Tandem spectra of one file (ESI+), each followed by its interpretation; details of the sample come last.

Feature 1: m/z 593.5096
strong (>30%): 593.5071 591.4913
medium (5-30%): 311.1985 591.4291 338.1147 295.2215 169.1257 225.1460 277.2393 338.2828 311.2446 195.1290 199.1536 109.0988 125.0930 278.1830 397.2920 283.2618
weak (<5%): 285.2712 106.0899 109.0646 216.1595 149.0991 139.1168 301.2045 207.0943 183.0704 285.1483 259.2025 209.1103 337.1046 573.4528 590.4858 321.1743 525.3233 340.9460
Tentative composition C35H70NaO5+. Another ion of the same compound would help confirm this. RT 683 s.

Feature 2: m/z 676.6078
strong (>30%): 283.2619 [C18H35O2+] 365.1349
medium (5-30%): 337.1021 284.2643 366.1407 338.1073
weak (<5%): 307.2617 [C20H35O2+] 285.2715 391.2411 676.6141 [C39H82NO7+ (precursor)] 674.5090 133.0906 377.3318 673.5178 323.2549 145.1050 361.1915 308.2773 324.2565 267.1601 361.2316 209.1190
[M+NH4]+ of C39H78O7; probably CCCCCCCCCCCCCCCC(=O)OCCOCCOCCOCCOCCOCCCCCCCCCCCCC or a near isomer. Estimated probability 0.73. RT 681 s.
Structure candidates for C39H78O7 [M+NH4]+, most likely first: CCCCCCCCCCCCCCCC(=O)OCCOCCOCCOCCOCCOCCCCCCCCCCCCC 73%; other 27%

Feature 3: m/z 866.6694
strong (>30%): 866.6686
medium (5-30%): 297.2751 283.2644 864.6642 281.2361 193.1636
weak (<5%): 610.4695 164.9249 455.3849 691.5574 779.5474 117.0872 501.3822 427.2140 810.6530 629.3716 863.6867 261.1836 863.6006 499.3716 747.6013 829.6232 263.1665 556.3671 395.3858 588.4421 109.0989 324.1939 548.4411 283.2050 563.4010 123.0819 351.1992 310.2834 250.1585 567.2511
Tentative composition C48H93NNaO10+. Another ion of the same compound would help confirm this. RT 680 s.

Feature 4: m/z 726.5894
strong (>30%): 262.2510 [C18H32N+] 726.5897 [C42H80NO8+ (precursor)] 723.5700
medium (5-30%): 546.5273 724.5704 263.2534 708.5785 [C42H78NO7+ (H2O lost)] 547.5250 [C40H67+ (C2H13NO8 lost)] 175.1302 415.2852 280.2712 284.2991 724.6212 493.3997 528.5153
weak (<5%): 700.0143 245.2202 345.2435 295.1453 250.2547 439.2986 216.9135 241.2138 723.4938 589.4462 249.1441 528.5759 669.5351 125.1316 105.0729 207.1346 264.2516 283.2648 413.3655 441.2613 135.1179
Likely formula C42H79NO8 ([M+H]+, ion C42H80NO8+). This scan alone may not settle the call. Estimated probability 0.88. RT 673 s.

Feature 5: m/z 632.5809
strong (>30%): 283.2621 [C18H35O2+]
medium (5-30%): 284.2682 629.0892 629.4235 629.7614 307.2628 [C20H35O2+]
weak (<5%): 629.4853 628.7661 630.0900 308.2663 145.1026 630.4409 172.1198 345.2305 117.0937 267.1529 319.2202 630.5159 265.3270 123.1153 124.1147 133.0913 83.0873 355.2931 338.3389 246.2053 347.2179 89.0706 153.1241 245.2226 621.4596 193.1264 197.1873 285.2626 629.5610 226.9551
Tentative composition C37H78NO6+. Estimated probability 0.62. RT 677 s.
Structure candidates for C37H74O6 [M+NH4]+, most likely first: CCCCCCCCCCCCCCCC(=O)OCCOCCOCCOCCOCCCCCCCCCCCCC 49%; other 51%

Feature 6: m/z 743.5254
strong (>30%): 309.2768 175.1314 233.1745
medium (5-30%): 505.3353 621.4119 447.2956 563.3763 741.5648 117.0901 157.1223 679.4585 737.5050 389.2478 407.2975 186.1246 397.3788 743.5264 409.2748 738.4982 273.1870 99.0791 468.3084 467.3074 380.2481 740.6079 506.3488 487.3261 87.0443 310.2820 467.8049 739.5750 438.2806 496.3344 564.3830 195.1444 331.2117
By mass alone: 157.1223 C9H17O2+, 87.0443 C4H7O2+. RT 683 s.

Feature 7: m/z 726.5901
strong (>30%): 726.5891 [C42H80NO8+ (precursor)] 262.2526 [C18H32N+]
medium (5-30%): 723.5691 724.5856 546.5241 [C36H68NO2+ (C6H12O6 lost)] 657.5054 157.1221 [C9H17O2+] 280.2622 [C18H34NO+]
weak (<5%): 263.2567 659.4776 547.5319 227.1766 227.2375 [C15H31O+] 722.5453 331.1841 211.1654 377.3316 179.1476 225.0733 313.2195 127.0340 374.2418 390.2441 278.2438 299.2693 528.5121 [C36H66NO+ (C6H14O7 lost)] 118.1184 443.2719 259.1308 [C16H19O3+] 146.9156 277.1127 190.0227 245.2280 666.5231 683.6294 99.0413
Likely formula C42H79NO8 ([M+H]+, ion C42H80NO8+). Class: Sphingolipids. This scan alone may not settle the call. Estimated probability 0.85. RT 677 s.

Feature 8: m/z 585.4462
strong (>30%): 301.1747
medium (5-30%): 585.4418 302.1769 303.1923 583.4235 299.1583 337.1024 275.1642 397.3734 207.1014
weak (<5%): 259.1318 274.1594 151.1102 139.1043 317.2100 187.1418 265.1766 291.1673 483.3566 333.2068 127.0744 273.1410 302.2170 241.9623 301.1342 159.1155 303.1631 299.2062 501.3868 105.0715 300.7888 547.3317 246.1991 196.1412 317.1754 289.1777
Tentative composition C37H61O5+. This scan alone may not settle the call. Some main peaks are unassigned, so the spectrum may be mixed. RT 667 s.

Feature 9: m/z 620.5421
strong (>30%): 227.1992 [C14H27O2+]
medium (5-30%): 228.2041 620.5330 319.1815 307.1863 117.0909 [C6H13O2+] 389.2517 380.2479 617.4764 313.1997 [C17H29O5+] 438.2868
weak (<5%): 133.0840 175.1287 505.3370 431.3130 233.1679 331.2030 618.4899 269.2442 618.7719 225.1174 137.1281 564.3843 207.1773 155.1803 210.1039 391.2568 290.0578 169.0959 271.2194 237.1470 403.3281 167.1059 343.2139 251.1787 149.0780
Tentatively CCCCCCCCCCCCCOCCOCCOCCOCCOCCOC(=O)CCCCCCCCCCC or a related isomer (C35H70O7, [M+NH4]+). This scan alone may not settle the call. Estimated probability 0.54. RT 684 s.
Structure candidates for C35H70O7 [M+NH4]+, most likely first: CCCCCCCCCCCCCOCCOCCOCCOCCOCCOC(=O)CCCCCCCCCCC 54%; other 46%

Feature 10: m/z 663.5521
strong (>30%): 663.5532 [C41H75O6+ (precursor)] 227.1992 [C14H27O2+]
medium (5-30%): 311.2949 [C20H39O2+] 661.4609 228.2031
weak (<5%): 365.1393 661.5214 312.2964 309.2728 554.3726 187.1510 123.1191 157.0961 337.1083 125.1179 293.6921 375.2570 335.1933 225.0742 189.0505 227.1558 327.1980 383.2116 105.0702 475.3761 97.0645 433.3498 271.1448 179.1274 101.0668 159.1281 255.2832 324.1756 356.9430 445.2791 129.1527
Tentative composition C41H75O6+. This scan alone may not settle the call. Estimated probability 0.73. RT 681 s.

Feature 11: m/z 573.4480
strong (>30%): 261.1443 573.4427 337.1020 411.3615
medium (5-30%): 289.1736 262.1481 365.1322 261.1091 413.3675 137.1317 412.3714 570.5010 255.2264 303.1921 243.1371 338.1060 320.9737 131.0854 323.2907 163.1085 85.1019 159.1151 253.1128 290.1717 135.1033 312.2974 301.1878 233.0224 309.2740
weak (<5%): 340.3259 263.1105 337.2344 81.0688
The ion is C36H61O5+. This scan alone may not settle the call. Some main peaks are unassigned, so the spectrum may be mixed. RT 670 s.

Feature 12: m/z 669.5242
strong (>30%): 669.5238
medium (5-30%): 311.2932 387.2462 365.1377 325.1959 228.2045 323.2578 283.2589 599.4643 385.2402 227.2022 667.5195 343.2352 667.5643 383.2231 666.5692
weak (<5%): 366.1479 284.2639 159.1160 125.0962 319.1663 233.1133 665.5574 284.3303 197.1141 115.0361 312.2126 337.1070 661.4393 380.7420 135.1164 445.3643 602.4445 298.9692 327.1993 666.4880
By mass alone: 159.1160 C12H15+, 135.1164 C10H15+, 125.0962 C8H13O+. RT 677 s.

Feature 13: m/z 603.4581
strong (>30%): 319.1864 [C17H28NaO4+]
medium (5-30%): 320.1898 603.4591 [C35H64NaO6+ (precursor)] 365.1330
weak (<5%): 321.1939 317.1703 444.3495 297.2822 259.1593 601.4727 445.3660 261.1230 344.2235 97.1018 281.2229 153.0883 195.1063 291.1186 457.3596 199.1495 221.1353 298.2778 227.1870 294.1775 345.2256 295.2577 447.2842 505.3297 240.1072 443.3438 108.0870 110.1082 154.0908 123.0447 237.1880 260.2384
Tentative composition C35H64NaO6+. Estimated probability 0.56. RT 665 s.
Structure candidates for C35H64O6 [M+Na]+, most likely first: Longifolicin, CCCCCCCCCCCCCCC(O)C1CCC(C(O)CCC(O)CCCCCCCC2=CC(C)OC2=O)O1 4%; Murisolin, CCCCCCCCCCCCC(O)C1CCC(C(O)CCCCCCCCCCC(O)CC2=CC(C)OC2=O)O1 4%; Corossoline, CCCCCCCCCCCCC(O)C1CCC(C(O)CCCCC(O)CCCCCCCC2=CC(C)OC2=O)O1 3%; other 89%

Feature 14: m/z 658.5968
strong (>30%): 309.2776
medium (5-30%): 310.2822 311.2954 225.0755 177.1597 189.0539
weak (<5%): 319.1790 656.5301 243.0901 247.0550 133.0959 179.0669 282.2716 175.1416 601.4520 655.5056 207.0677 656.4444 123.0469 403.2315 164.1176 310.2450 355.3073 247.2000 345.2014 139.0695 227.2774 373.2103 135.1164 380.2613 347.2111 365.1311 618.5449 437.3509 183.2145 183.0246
Formula candidates: C39H80NO6+ 0.17. RT 676 s.

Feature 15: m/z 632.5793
strong (>30%): 283.2617 [C18H35O2+]
medium (5-30%): 629.4304 284.2647 629.0901 629.7621 307.2585 630.0943
weak (<5%): 630.4709 308.2679 628.7477 629.1507 335.1930 245.2284 309.2866 285.2578 599.4904 320.1851 477.3134 89.0599 324.2635 345.2006 310.2788 195.1224 149.1279 169.1553 391.2543 117.0890 347.2148 165.1614 629.6469 263.2368 225.0657 95.0485 262.2497 107.0763
Tentative composition C37H78NO6+. Estimated probability 0.62. RT 678 s.
Structure candidates for C37H74O6 [M+NH4]+, most likely first: CCCCCCCCCCCCCCCC(=O)OCCOCCOCCOCCOCCCCCCCCCCCCC 49%; other 51%

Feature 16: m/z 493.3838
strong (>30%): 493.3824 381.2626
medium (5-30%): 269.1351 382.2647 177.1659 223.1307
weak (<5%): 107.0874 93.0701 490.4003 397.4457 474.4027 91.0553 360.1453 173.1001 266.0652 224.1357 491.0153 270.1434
The ion is C28H54NaO5+. This scan alone may not settle the call. RT 671 s.

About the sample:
Sample origin: Homo sapiens
Mass spectrometer: maXis
Study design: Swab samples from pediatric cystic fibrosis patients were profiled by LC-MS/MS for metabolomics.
Method: maXis LC-MS/MS
Clinical group: pediatric cystic fibrosis
Title: Pediatric CF samples
Repository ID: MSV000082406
